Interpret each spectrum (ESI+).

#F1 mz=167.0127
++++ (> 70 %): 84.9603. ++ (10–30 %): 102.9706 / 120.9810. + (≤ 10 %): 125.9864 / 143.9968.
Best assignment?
Reads as inorganic or metal-containing ion. (p = 0.80). Observed at 14.9 min.

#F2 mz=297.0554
++++ (> 70 %): 297.0556 [C14H15Cl2N2O+ precursor]. +++ (30–70 %): 158.9765 [C7H5Cl2+ loss of C7H10N2O] / 232.9280. ++ (10–30 %): 109.0765 [C6H9N2+ loss of C8H6Cl2O] / 176.0388 [C11H9Cl+•] / 200.9867 [C9H7Cl2O+ loss of C5H8N2] / 204.9330 / 250.9387 / 255.0083 [C11H9Cl2N2O+ loss of C3H6]. + (≤ 10 %): 81.0451 [C4H5N2+] / 84.9603 [CH3Cl2+] / 107.0859 [C8H11+ loss of C6H4Cl2N2O] / 119.0857 [C9H11+ loss of C5H4Cl2N2O] / 133.1015 / 149.0966 / 158.9274 / 159.1168 / 163.1118 [C11H15O+ loss of C3Cl2N2] / 172.9923 [C8H7Cl2+ loss of C6H8N2O] / 173.0964 / 176.9384 / 177.0909 / 186.9231 / 201.1282 / 214.9180 / 219.1011 / 219.1379 / 261.1489.
Identity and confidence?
[M+H]+ of C14H14Cl2N2O; best candidate, uncertain: imazalil, C=CCOC(Cn1ccnc1)c1ccc(Cl)cc1Cl. Likely class: Benzene and substituted derivatives. (p = 0.63). Observed at 15.0 min.
Candidates for C14H14Cl2N2O [M+H]+, with the chance of each: imazalil, C=CCOC(Cn1ccnc1)c1ccc(Cl)cc1Cl, p=0.63; other, p=0.37

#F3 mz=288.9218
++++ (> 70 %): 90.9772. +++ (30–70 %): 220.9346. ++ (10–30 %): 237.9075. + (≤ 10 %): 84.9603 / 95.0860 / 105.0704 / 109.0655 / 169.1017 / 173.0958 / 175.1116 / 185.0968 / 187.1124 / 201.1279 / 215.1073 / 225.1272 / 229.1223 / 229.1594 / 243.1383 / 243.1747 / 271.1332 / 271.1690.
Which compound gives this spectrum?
Reads as inorganic or metal-containing ion. A better scan would help confirm this. (p = 0.78). Observed at 15.0 min.

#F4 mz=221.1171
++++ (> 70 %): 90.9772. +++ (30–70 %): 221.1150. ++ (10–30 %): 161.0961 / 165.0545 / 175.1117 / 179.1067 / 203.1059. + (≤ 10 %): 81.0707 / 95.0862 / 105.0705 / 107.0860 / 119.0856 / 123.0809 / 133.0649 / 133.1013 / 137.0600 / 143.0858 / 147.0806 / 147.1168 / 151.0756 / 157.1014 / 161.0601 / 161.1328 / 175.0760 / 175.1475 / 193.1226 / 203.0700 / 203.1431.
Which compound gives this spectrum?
The ion is C13H17O3+. Observed at 15.0 min.

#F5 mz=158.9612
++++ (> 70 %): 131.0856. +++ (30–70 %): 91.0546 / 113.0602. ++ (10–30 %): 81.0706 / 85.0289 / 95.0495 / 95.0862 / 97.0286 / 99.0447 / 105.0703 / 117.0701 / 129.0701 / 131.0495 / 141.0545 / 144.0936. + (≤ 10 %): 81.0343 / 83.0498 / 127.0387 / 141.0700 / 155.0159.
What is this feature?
Reads as inorganic or metal-containing ion. A better scan would help confirm this. (p = 0.78). Observed at 15.0 min.

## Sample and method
Source given for the study: environmental samples
Mass spectrometer: Q Exactive
Preparation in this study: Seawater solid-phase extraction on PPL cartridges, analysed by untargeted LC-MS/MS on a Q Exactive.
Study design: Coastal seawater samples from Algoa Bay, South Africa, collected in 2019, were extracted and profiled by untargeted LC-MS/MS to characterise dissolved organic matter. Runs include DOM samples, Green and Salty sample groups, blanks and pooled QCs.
Material: coastal sea water DOM
Extract: PPL solid-phase extraction
Title: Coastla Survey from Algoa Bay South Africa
